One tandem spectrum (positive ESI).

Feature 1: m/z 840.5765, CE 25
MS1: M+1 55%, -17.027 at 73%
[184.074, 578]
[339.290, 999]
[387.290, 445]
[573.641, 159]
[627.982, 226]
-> Best ion formula, uncertain: C46H83NO10P+. Retention 415 s.

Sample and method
Source: Homo sapiens
Acquired on: Thermo Q Exactive Orbitrap
Sample metadata: method: positive ion mode; strain: RCC4; material: renal cancer cells; genotype: STBD1 knockdown (shSTBD1); medium: DMEM with 10% fetal bovine serum; extract: methanol-chloroform lipid extraction
Data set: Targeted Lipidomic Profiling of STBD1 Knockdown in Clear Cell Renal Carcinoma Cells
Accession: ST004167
